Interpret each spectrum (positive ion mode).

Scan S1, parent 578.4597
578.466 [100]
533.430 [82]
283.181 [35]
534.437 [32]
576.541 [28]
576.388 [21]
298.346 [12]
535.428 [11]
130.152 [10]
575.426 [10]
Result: Precursor loses CH3NO to 533.430. RT 2027 s.

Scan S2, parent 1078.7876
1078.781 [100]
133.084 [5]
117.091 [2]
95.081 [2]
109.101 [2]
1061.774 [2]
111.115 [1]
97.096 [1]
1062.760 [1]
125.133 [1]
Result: By mass alone: 125.133 C9H17+, 111.115 C8H15+, 109.101 C8H13+. RT 1945 s.

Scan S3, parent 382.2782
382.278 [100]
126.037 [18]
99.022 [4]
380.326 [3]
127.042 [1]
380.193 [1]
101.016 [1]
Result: Formula candidates: C22H40NO2S+, score 0.12. RT 2091 s.

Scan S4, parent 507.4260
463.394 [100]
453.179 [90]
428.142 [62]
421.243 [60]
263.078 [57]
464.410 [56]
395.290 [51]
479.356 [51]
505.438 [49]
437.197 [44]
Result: Ion formula probably C28H59O7+. This ion alone may not settle the call. Much of the strong signal is not assigned to this ion. RT 1986 s.

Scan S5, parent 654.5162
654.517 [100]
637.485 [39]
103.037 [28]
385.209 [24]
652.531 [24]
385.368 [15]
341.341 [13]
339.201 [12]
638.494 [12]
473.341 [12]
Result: Precursor loses NH3 to 637.485. By mass alone: 103.037 C4H7O3+. RT 2083 s.

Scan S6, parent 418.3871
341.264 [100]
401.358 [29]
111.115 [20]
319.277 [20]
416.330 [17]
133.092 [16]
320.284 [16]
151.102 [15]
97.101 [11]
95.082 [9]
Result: Precursor loses NH3 to 401.358. By mass alone: 111.115 C8H15+, 97.101 C7H13+. RT 2004 s.

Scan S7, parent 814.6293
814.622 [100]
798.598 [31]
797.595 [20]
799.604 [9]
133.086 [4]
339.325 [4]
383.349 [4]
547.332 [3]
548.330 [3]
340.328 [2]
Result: Precursor loses NH3 to 797.595. RT 1969 s.

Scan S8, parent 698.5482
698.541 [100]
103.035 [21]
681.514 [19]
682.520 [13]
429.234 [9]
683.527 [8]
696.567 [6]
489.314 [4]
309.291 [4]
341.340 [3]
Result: Precursor loses NH3 to 681.514. RT 2082 s.

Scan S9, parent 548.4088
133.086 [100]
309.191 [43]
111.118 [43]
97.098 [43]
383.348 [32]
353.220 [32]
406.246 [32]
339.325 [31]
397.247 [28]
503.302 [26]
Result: No annotation. RT 1944 s.

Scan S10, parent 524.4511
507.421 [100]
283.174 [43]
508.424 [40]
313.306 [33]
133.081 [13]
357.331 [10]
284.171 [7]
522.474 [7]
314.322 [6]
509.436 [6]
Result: Precursor loses NH3 to 507.421. Fragments: 507.421 C28H59O7+, 284.171 C11H26NO7+, 283.174 C12H27O7+. [M+NH4]+ of C28H58O7; a weak lead is CCCCCCCCCCCCCCCCOCCOCCOCCOCCOCCOCCO or something close to it. Confidence 0.51. RT 1983 s.
Candidates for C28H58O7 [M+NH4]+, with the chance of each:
0.51 CCCCCCCCCCCCCCCCOCCOCCOCCOCCOCCOCCO
0.49 not listed

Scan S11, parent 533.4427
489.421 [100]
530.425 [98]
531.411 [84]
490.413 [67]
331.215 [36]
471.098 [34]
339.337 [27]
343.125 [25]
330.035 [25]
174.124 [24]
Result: Ion formula probably C30H61O7+. This ion alone may not settle the call. Much of the strong signal is not assigned to this ion. RT 1995 s.

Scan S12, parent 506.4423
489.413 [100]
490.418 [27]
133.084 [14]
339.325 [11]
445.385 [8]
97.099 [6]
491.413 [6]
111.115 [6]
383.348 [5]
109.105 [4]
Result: Precursor loses NH3 to 489.413. Peaks explained: 489.413 C28H57O6+, 445.385 C26H53O5+. [M+NH4]+ of C28H56O6; a weak lead is CCCCCCCCC=CCCCCCCCCOCCOCCOCCOCCOCCO or something close to it. Likely class: Organooxygen compounds. Confidence 0.51. RT 1996 s.
Candidates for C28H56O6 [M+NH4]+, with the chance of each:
0.51 CCCCCCCCC=CCCCCCCCCOCCOCCOCCOCCOCCO
0.03 CCCCCCCCCCCCCCCCC1COCCOCCOCCOCCOCCO1 (in silico)
0.46 not listed

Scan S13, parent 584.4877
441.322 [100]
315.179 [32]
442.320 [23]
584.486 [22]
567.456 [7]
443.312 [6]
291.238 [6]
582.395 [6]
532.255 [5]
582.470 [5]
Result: Peaks explained: 567.456 C34H63O6+, 441.322 C25H45O6+, 315.179 C16H27O6+. Ion formula probably C34H66NO6+. Confidence 0.68. RT 2101 s.

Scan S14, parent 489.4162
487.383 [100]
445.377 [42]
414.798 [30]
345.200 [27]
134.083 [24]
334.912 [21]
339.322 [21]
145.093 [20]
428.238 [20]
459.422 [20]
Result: Ion formula probably C28H57O6+. This ion alone may not settle the call. Much of the strong signal is not assigned to this ion. RT 1997 s.

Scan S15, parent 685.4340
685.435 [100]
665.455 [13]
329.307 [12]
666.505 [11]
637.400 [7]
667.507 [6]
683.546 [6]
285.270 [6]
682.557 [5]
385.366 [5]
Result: Ion formula probably C42H63NaO4P+. This ion alone may not settle the call. RT 2039 s.

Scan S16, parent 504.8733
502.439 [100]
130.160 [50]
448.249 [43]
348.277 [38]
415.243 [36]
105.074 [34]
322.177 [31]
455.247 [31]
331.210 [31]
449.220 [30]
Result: By mass alone: 130.160 C8H20N+. RT 1940 s.

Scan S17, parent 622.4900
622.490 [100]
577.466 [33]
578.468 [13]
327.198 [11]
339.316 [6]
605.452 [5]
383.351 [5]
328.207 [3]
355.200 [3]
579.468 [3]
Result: Precursor loses CH3NO to 577.466. RT 2025 s.

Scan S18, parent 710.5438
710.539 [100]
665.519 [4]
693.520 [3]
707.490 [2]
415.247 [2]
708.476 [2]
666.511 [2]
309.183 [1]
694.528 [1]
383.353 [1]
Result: Precursor loses CH3NO to 665.519. RT 2015 s.

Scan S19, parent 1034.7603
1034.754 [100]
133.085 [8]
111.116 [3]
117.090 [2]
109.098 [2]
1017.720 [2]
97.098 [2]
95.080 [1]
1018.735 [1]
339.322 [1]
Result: Precursor loses NH3 to 1017.720. Ion formula probably C52H108NO18+. Confidence 0.61. RT 1948 s.
Candidates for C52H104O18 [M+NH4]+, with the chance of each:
0.15 CCCCCCCCC=CCCCCCCCCOCCOCCOCCOCCOCCOCCOCCOCCOCCOCCOCCOCCOCCOCCOCCOCCOCCO (in silico)
0.85 not listed

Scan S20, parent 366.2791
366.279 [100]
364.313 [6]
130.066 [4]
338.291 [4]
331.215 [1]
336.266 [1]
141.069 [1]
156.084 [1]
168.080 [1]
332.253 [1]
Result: Precursor loses CH2O to 336.266. RT 2034 s.

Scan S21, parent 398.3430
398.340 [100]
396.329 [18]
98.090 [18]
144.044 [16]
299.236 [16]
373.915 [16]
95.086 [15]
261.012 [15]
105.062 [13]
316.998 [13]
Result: By mass alone: 95.086 C7H11+. RT 2448 s.

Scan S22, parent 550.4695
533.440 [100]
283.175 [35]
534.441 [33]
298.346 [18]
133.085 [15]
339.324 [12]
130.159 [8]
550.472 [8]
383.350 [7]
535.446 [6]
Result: Precursor loses NH3 to 533.440. Fragments: 533.440 C30H61O7+, 298.346 C20H44N+, 283.175 C12H27O7+. [M+NH4]+ of C30H60O7; a weak lead is CCCCCCCCC=CCCCCCCCCOCCOCCOCCOCCOCCOCCO or something close to it. Confidence 0.54. RT 1992 s.
Candidates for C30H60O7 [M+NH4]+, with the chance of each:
0.54 CCCCCCCCC=CCCCCCCCCOCCOCCOCCOCCOCCOCCO
0.46 not listed

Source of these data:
MS platform: micrOTOF-Q II
Preparation in this study: Cultivation in A1 liquid medium, ethyl acetate extraction, LC-MS on micrOTOF-Q II.
Material: bacterial culture extract
Medium: A1 liquid medium
Run type: medium control
Method: micrOTOF-Q II
Extract: ethyl acetate
Study: Marine Bacteria from Sao / Brazil
